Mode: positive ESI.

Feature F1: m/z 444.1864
• "99.0441","25" = C5H7O2+
• "127.0754","34" = C7H11O2+
• "257.1176","23"
• "285.1124","26" = C17H17O4+
• "299.1281","34" = C18H19O4+
• "303.1230","31" = C17H19O5+
• "317.1386","38" = C18H21O5+
• "327.1229","27" = C19H19O5+
• "331.1179","31" = C18H19O6+
• "345.1336","58" = C19H21O6+
• "349.1286","28" = C18H21O7+
• "363.1444","67" = C19H23O7+
• "373.1281","43" = C20H21O7+
• "381.1552","34" = C19H25O8+
• "391.1387","86" = C20H23O8+
• "391.1782","24"
• "409.1517","100"
• "427.1625","31"
Call: Ion C20H30NO10+, likely [M+NH4]+ of C20H26O10; structure open. Estimated probability 0.95. Retention time: 276 s.

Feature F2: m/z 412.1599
• "101.0598","46" = C5H9O2+
• "111.0441","68" = C6H7O2+
• "129.0547","100"
• "147.0653","91"
• "285.1132","24" = C17H17O4+
• "303.1243","26"
• "313.1082","33" = C18H17O5+
• "313.1449","37"
• "331.1187","56" = C18H19O6+
• "331.1556","47"
• "341.1400","32"
• "349.1298","47"
• "359.1130","49" = C19H19O7+
• "359.1509","63"
• "377.1243","100" = C19H21O8+
• "377.1620","72"
• "395.1354","67"
• "395.1744","44"
Call: Ion C19H26NO9+, likely [M+NH4]+ of C19H22O9; structure open. Estimated probability 0.88. Retention time: 262 s.

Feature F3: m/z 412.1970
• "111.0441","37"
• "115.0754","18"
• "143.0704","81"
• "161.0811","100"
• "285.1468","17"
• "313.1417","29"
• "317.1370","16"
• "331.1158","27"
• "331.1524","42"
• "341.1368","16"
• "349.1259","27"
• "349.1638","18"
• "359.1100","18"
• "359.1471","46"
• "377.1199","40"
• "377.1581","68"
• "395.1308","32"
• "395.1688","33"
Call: Composition C20H30NO8+; not identified further. This scan alone may not settle the call. Retention time: 301 s.

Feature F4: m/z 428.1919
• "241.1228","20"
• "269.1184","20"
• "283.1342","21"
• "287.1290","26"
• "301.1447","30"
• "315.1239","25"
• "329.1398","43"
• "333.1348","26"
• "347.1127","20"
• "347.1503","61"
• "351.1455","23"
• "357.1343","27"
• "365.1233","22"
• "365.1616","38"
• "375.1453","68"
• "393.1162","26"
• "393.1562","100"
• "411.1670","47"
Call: Ion C20H30NO9+, likely [M+NH4]+ of C20H26O9; structure open. Retention time: 305 s.

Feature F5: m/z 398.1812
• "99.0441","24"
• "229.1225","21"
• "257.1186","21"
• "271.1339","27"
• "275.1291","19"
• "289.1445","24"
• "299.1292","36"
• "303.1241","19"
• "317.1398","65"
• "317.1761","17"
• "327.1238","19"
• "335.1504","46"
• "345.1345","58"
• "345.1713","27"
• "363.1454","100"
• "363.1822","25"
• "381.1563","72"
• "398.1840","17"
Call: Ion C19H28NO8+, likely [M+NH4]+ of C19H24O8; structure open. Retention time: 304 s.

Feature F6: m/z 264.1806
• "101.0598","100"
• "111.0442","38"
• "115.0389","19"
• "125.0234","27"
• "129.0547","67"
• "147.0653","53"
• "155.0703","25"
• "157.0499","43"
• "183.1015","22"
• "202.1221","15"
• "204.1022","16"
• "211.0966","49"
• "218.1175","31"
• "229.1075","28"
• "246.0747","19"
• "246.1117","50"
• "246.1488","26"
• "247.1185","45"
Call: Best ion formula, uncertain: C12H26NO5+. Retention time: 260 s.

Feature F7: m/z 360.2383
• "119.0856","34" = C9H11+
• "147.0805","40"
• "165.0912","43" = C10H13O2+
• "187.1118","30" = C13H15O+
• "193.0861","33" = C11H13O3+
• "205.1225","51"
• "207.1381","25"
• "209.1173","25"
• "211.0962","28"
• "231.1382","25" = C15H19O2+
• "233.1174","72"
• "249.1487","84" = C15H21O3+
• "251.1280","100"
• "267.1593","40" = C15H23O4+
• "271.1693","27" = C18H23O2+
• "289.1798","46" = C18H25O3+
• "307.1907","65" = C18H27O4+
• "325.1282","27"
Call: Ion C18H34NO6+, likely [M+NH4]+ of C18H30O6; structure open. Estimated probability 0.92. Retention time: 316 s.

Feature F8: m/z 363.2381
• "81.0701","11" = C6H9+
• "93.0700","7" = C7H9+
• "95.0492","13" = C6H7O+
• "95.0855","6" = C7H11+
• "107.0855","6" = C8H11+
• "109.0648","40" = C7H9O+
• "121.1012","8" = C9H13+
• "123.0804","25" = C8H11O+
• "131.0856","7" = C10H11+
• "145.0496","12" = C6H9O4+
• "145.1011","7" = C11H13+
• "149.0962","12" = C10H13O+
• "159.1169","6" = C12H15+
• "219.1380","8"
• "237.1477","12"
• "273.1851","22" = C18H25O2+
• "291.1956","100" = C18H27O3+
• "363.2344","9" = C18H35O7+ (precursor)
Call: Ion C18H35O7+, likely [M+H]+ of C18H34O7; structure open. Estimated probability 0.83. Retention time: 324 s.

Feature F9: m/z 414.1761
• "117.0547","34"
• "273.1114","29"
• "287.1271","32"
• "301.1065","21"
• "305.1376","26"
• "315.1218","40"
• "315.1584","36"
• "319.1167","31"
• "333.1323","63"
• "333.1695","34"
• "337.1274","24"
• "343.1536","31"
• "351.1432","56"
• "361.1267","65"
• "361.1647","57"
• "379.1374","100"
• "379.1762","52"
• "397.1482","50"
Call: Ion C19H28NO9+, likely [M+NH4]+ of C19H24O9; structure open. Retention time: 312 s.

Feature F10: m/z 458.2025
• "87.0442","34" = C4H7O2+
• "89.0598","92" = C4H9O2+
• "103.0390","33" = C4H7O3+
• "117.0546","60" = C5H9O3+
• "133.0860","77" = C6H13O3+
• "299.1281","34" = C18H19O4+
• "317.1385","33" = C18H21O5+
• "331.1545","39" = C19H23O5+
• "341.1385","30" = C20H21O5+
• "345.1338","42" = C19H21O6+
• "359.1491","70" = C20H23O6+
• "363.1444","41" = C19H23O7+
• "377.1218","38"
• "377.1603","77" = C20H25O7+
• "387.1437","49" = C21H23O7+
• "395.1715","33" = C20H27O8+
• "405.1545","96" = C21H25O8+
• "423.1700","100"
Call: Ion C21H32NO10+, likely [M+NH4]+ of C21H28O10; structure open. Estimated probability 0.94. Retention time: 307 s.

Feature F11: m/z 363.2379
• "81.0700","12" = C6H9+
• "93.0699","7" = C7H9+
• "95.0492","12" = C6H7O+
• "95.0855","7" = C7H11+
• "107.0856","7" = C8H11+
• "109.0648","38" = C7H9O+
• "121.1012","9" = C9H13+
• "123.0804","30" = C8H11O+
• "125.0961","7" = C8H13O+
• "127.0754","7" = C7H11O2+
• "131.0854","7" = C10H11+
• "145.1012","6" = C11H13+
• "149.0962","14" = C10H13O+
• "221.1536","8"
• "237.1476","13"
• "255.1748","7"
• "273.1851","22" = C18H25O2+
• "291.1956","100" = C18H27O3+
Call: Ion C18H35O7+, likely [M+H]+ of C18H34O7; structure open. Estimated probability 0.83. Retention time: 305 s.

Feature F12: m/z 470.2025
• "111.0441","26" = C6H7O2+
• "129.0546","24"
• "139.0754","65" = C8H11O2+
• "179.1066","28" = C11H15O2+
• "325.1439","29" = C20H21O4+
• "329.1386","27" = C19H21O5+
• "343.1542","38" = C20H23O5+
• "353.1383","26" = C21H21O5+
• "357.1337","31" = C20H21O6+
• "361.1657","24" = C20H25O6+
• "371.1491","55" = C21H23O6+
• "375.1453","31" = C20H23O7+
• "389.1600","68" = C21H25O7+
• "399.1402","34"
• "407.1767","32"
• "417.1515","69"
• "435.1669","100"
• "453.1805","41"
Call: Ion C22H32NO10+, likely [M+NH4]+ of C22H28O10; structure open. Estimated probability 0.93. Retention time: 311 s.

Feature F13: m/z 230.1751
• "84.0809","2"
• "95.0855","2"
• "112.1121","30" = C7H14N+
• "130.1227","35" = C7H16NO+ from *N1CCCCC1CCO
• "174.1125","100" = C8H16NO3+ from *OC(=O)N1CCCCC1CCO
• "230.1752","35" = C12H24NO3+ (precursor)
Call: Likely Icaridin, CCC(C)OC(=O)N1CCCCC1CCO (C12H23NO3, [M+H]+). Class: Piperidines. Estimated probability 0.81. Retention time: 276 s.
Possible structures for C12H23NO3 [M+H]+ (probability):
  Icaridin, CCC(C)OC(=O)N1CCCCC1CCO 0.81
  something else 0.19

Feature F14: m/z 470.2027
• "283.1328","24"
• "311.1280","23" = C19H19O4+
• "325.1430","23" = C20H21O4+
• "329.1385","37" = C19H21O5+
• "343.1544","35" = C20H23O5+
• "347.1487","23" = C19H23O6+
• "357.1330","36" = C20H21O6+
• "371.1472","43"
• "371.1902","27"
• "375.1444","35" = C20H23O7+
• "389.1592","72" = C21H25O7+
• "399.1368","31"
• "399.1884","26" = C19H29NO8+•
• "407.1725","39"
• "417.1491","75"
• "417.1946","33"
• "435.1626","100"
• "453.1737","45"
Call: Composition C22H32NO10+; not identified further. Estimated probability 1.00. Retention time: 332 s.

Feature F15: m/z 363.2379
• "81.0701","14" = C6H9+
• "93.0700","9" = C7H9+
• "95.0492","13" = C6H7O+
• "107.0857","9" = C8H11+
• "109.0649","33" = C7H9O+
• "111.0442","11" = C6H7O2+
• "123.0805","36" = C8H11O+
• "145.1013","9" = C11H13+
• "149.0963","18" = C10H13O+
• "237.1466","9"
• "257.0919","14"
• "273.1852","21" = C18H25O2+
• "291.1957","100" = C18H27O3+
• "317.1402","10"
• "345.1356","9"
• "345.1717","11"
• "346.1615","11"
• "363.2336","19"
Call: Ion C18H35O7+, likely [M+H]+ of C18H34O7; structure open. Estimated probability 0.79. Retention time: 311 s.

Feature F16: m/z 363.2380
• "81.0701","18" = C6H9+
• "93.0700","11" = C7H9+
• "95.0492","18" = C6H7O+
• "99.0805","11" = C6H11O+
• "109.0649","39" = C7H9O+
• "119.0855","10" = C9H11+
• "121.0648","10" = C8H9O+
• "121.1012","13" = C9H13+
• "123.0805","33" = C8H11O+
• "127.0755","11" = C7H11O2+
• "131.0862","10" = C10H11+
• "145.1013","10" = C11H13+
• "149.0962","11" = C10H13O+
• "219.1381","10"
• "237.1476","19"
• "273.1850","25" = C18H25O2+
• "291.1957","100" = C18H27O3+
• "363.2334","17"
Call: Ion C18H35O7+, likely [M+H]+ of C18H34O7; structure open. Estimated probability 0.82. Retention time: 298 s.

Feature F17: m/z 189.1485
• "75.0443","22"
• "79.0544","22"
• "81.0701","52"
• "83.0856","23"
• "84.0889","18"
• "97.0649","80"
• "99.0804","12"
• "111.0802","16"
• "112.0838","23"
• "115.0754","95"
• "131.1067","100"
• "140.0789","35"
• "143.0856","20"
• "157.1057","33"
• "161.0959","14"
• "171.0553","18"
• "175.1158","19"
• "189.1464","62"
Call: Tentative formulas, best first: C10H21O3+ (58% of fragment height). Low-mass fragments fit 131.1067 C7H15O2+, 115.0754 C6H11O2+, 99.0804 C6H11O+, 83.0856 C6H11+, 75.0443 C3H7O2+. Retention time: 277 s.

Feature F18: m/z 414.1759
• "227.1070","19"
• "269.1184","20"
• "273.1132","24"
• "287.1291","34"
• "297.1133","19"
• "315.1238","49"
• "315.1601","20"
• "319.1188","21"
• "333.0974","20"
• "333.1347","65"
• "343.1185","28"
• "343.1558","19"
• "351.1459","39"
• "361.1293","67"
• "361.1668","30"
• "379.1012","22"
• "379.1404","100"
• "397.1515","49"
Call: Ion C19H28NO9+, likely [M+NH4]+ of C19H24O9; structure open. Retention time: 261 s.

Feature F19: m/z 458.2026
• "87.0442","34" = C4H7O2+
• "89.0598","43" = C4H9O2+
• "133.0861","35" = C6H13O3+
• "299.1279","30" = C18H19O4+
• "313.1440","29" = C19H21O4+
• "317.1385","30" = C18H21O5+
• "331.1544","29" = C19H23O5+
• "341.1388","27" = C20H21O5+
• "345.1335","35" = C19H21O6+
• "359.1491","50" = C20H23O6+
• "363.1444","37" = C19H23O7+
• "377.1601","61" = C20H25O7+
• "387.1437","39" = C21H23O7+
• "391.1409","27"
• "395.1752","30"
• "405.1535","80" = C21H25O8+
• "423.1676","100"
• "441.1831","26"
Call: Ion C21H32NO10+, likely [M+NH4]+ of C21H28O10; structure open. Estimated probability 0.95. Retention time: 314 s.

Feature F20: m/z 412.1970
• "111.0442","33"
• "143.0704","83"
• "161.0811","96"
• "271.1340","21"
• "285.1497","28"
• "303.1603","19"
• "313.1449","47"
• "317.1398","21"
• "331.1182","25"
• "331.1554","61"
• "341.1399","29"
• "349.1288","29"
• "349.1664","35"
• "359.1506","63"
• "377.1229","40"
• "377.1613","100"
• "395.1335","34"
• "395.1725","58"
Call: Ion C20H30NO8+, likely [M+NH4]+ of C20H26O8; structure open. Retention time: 314 s.

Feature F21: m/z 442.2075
• "287.1279","26"
• "315.1228","39" = C18H19O5+
• "315.1596","29" = C19H23O4+
• "325.1439","31" = C20H21O4+
• "329.1387","31" = C19H21O5+
• "333.1335","31" = C18H21O6+
• "343.1173","39" = C19H19O6+
• "343.1545","53" = C20H23O5+
• "347.1126","30" = C18H19O7+
• "361.1277","61" = C19H21O7+
• "361.1655","54" = C20H25O6+
• "371.1492","43" = C21H23O6+
• "379.1389","53" = C19H23O8+
• "389.1220","63"
• "389.1605","73" = C21H25O7+
• "407.1331","100"
• "407.1719","77"
• "425.1357","48"
Call: Ion C21H32NO9+, likely [M+NH4]+ of C21H28O9; structure open. Estimated probability 0.92. Retention time: 297 s.

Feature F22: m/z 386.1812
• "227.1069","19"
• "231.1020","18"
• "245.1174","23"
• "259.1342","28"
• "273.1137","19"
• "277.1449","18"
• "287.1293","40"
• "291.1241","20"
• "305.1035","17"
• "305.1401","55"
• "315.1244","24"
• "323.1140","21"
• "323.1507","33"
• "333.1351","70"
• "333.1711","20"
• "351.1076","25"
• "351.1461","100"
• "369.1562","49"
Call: Ion C18H28NO8+, likely [M+NH4]+ of C18H24O8; structure open. Retention time: 291 s.

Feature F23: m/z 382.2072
• "83.0494","4"
• "97.0649","3"
• "101.0598","2"
• "111.0441","28" = C6H7O2+
• "115.0754","14" = C6H11O2+
• "129.0547","11"
• "143.0704","79" = C7H11O3+
• "147.0653","4"
• "161.0810","100" = C7H13O4+
• "233.1384","6" = C11H21O5+
• "283.1329","2"
• "301.1440","5"
• "319.1545","3"
• "329.1385","4"
• "347.1121","3"
• "347.1496","8"
• "365.1225","3"
• "365.1605","7"
Call: Ion C16H32NO9+, likely [M+NH4]+ of C16H28O9; structure open. This scan alone may not settle the call. Estimated probability 0.92. Retention time: 308 s.

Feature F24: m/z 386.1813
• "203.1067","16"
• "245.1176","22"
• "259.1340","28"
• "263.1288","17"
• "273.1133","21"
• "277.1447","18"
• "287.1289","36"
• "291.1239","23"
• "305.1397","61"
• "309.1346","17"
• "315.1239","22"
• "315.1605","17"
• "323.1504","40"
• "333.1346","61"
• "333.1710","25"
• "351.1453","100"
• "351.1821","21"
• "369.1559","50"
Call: Ion C18H28NO8+, likely [M+NH4]+ of C18H24O8; structure open. Retention time: 312 s.

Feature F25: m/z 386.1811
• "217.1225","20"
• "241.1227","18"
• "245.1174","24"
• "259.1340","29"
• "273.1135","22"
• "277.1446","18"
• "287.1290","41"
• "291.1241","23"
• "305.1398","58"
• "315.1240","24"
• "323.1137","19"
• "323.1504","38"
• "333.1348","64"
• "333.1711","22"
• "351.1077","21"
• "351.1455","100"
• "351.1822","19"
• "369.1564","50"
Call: Ion C18H28NO8+, likely [M+NH4]+ of C18H24O8; structure open. Retention time: 299 s.

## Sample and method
Source given for the study: environmental samples
Acquired on: Q Exactive
Study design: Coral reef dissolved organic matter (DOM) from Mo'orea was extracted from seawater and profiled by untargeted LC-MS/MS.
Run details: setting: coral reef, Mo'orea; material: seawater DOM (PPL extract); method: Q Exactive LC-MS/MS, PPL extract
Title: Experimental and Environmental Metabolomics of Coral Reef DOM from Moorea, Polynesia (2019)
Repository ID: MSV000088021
